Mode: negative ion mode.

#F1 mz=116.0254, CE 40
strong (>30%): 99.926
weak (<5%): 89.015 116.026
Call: The ion is C6H2N3-. This ion alone may not settle the call. Much of the strong signal is not assigned to this ion. The spectrum may be mixed. tR 2.9 min.

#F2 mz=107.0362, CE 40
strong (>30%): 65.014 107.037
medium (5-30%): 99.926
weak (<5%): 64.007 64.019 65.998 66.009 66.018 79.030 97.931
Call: Tentative formulas, best first: C4H3N4- (score 0.98, explains 67%). Top candidate: [M-H]- of C4H4N4. The spectrum may be mixed. tR 2.9 min.

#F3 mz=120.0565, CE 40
strong (>30%): 120.057 [C6H6N3- precursor]
medium (5-30%): 79.030 [C4H3N2-]
weak (<5%): 65.014 [C3HN2-] 93.009 93.034 93.046 [C5H5N2-] 100.926 102.930 105.033 [C5H3N3-•] 118.040
Call: Ion C6H6N3-, likely [M-H]- of C6H7N3; structure open. Confidence 0.85. tR 2.9 min.

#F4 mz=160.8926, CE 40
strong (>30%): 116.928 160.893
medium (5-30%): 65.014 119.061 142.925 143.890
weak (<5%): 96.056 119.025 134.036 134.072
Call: No annotation. The spectrum may be mixed. tR 2.9 min.

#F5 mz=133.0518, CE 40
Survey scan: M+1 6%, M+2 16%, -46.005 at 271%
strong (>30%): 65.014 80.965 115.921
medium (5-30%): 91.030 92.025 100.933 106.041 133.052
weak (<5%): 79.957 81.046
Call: The ion is C6H5N4-. Much of the strong signal is not assigned to this ion. tR 2.9 min.

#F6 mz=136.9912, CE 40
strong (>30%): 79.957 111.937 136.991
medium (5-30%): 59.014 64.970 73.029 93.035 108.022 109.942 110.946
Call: Best ion formula, uncertain: C3H5O4S-. The call may need more than this one scan. The spectrum may be mixed. tR 2.9 min.

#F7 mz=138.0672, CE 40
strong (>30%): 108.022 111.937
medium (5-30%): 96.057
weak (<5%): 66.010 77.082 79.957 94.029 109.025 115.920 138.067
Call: Best ion formula, uncertain: C6H8N3O-. This ion alone may not settle the call. The spectrum may be mixed. tR 2.9 min.

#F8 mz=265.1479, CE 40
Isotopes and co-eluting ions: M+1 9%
strong (>30%): 96.960 [HO4S-] 265.148 [C12H25O4S- precursor]
medium (5-30%): 80.975
weak (<5%): 78.959 79.958
Call: Ion C12H25O4S-, likely [M-H]- of C12H26O4S; structure open. Class: Organic sulfuric acids and derivatives. Confidence 0.85. tR 2.9 min.
Ranked candidates for C12H26O4S [M-H]-: Dodecyl sulfate, CCCCCCCCCCCCOS(=O)(=O)O 0.30; dodecan-5-yl hydrogen sulfate, CCCCCCCC(CCCC)OS(=O)(=O)O 0.06; dodecan-6-yl hydrogen sulfate, CCCCCCC(CCCCC)OS(=O)(=O)O 0.05; 7-methylundecyl hydrogen sulfate, CCCCC(C)CCCCCCOS(=O)(=O)O 0.04; 2-methylundecyl hydrogen sulfate, CCCCCCCCCC(C)COS(=O)(=O)O 0.04; not listed 0.51

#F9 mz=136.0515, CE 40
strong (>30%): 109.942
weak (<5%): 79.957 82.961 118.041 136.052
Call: Best ion formula, uncertain: C6H6N3O-. This scan alone may not settle the call. Much of the strong signal is not assigned to this ion. The spectrum may be mixed. tR 2.9 min.

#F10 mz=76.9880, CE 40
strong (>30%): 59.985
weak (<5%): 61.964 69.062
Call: Best ion formula, uncertain: CHO4-. Confidence 0.88. tR 2.9 min.
Ranked candidates for CH2O4 [M-H]-: hydroperoxy formate, O=COOO 0.10; not listed 0.90

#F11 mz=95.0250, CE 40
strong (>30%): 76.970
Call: The ion is C4H3N2O-. This ion alone may not settle the call. Much of the strong signal is not assigned to this ion. The spectrum may be mixed. tR 2.9 min.

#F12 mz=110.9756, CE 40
strong (>30%): 110.976 [CH3O4S- precursor]
medium (5-30%): 79.957 95.934
weak (<5%): 58.030 64.970 [HO2S-] 80.965 [HO3S-] 95.952
Call: [M-H]- of CH4O4S, probably Methyl bisulfate, COS(=O)(=O)O. Class: Organic sulfuric acids and derivatives. Confidence 0.78. tR 2.9 min.
Ranked candidates for CH4O4S [M-H]-: Methyl bisulfate, COS(=O)(=O)O 0.78; not listed 0.22

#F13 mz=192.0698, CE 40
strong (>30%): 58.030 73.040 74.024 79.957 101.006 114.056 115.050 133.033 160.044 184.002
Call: Mass differences fit CH4O to 160.044, C3H9NO2 to 101.006. tR 3.0 min.

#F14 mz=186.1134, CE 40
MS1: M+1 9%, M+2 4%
strong (>30%): 125.097 [C8H13O-] 186.114 [C9H16NO3- precursor]
medium (5-30%): 97.066 [C6H9O-] 142.124 [C8H16NO-]
weak (<5%): 57.034 121.052 123.081 143.118 168.103 169.087
Call: Tentatively 9-amino-9-oxononanoic acid, NC(=O)CCCCCCCC(=O)O or a related isomer (C9H17NO3, [M-H]-). Confidence 0.51. tR 3.0 min.
Ranked candidates for C9H17NO3 [M-H]-: 9-amino-9-oxononanoic acid, NC(=O)CCCCCCCC(=O)O 0.36; 8-amino-2-methyl-8-oxooctanoic acid, CC(CCCCCC(N)=O)C(=O)O 0.04; not listed 0.60

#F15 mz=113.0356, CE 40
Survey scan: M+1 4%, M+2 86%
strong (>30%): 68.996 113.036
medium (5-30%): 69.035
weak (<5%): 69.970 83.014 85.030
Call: Ion C4H5N2O2-, likely [M-H]- of C4H6N2O2; structure open. tR 3.0 min.

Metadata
MS platform: Thermo Q Exactive HF-X Orbitrap
Study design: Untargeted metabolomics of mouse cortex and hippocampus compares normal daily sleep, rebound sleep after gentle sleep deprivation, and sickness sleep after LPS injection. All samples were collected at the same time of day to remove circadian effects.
Run type: pooled QC
Method: data-dependent MS/MS, negative mode
Sample metadata: chromatography: HILIC; SeQuant ZIC- pHILIC (150 x 2.1mm,5um); material: Brain
Dataset: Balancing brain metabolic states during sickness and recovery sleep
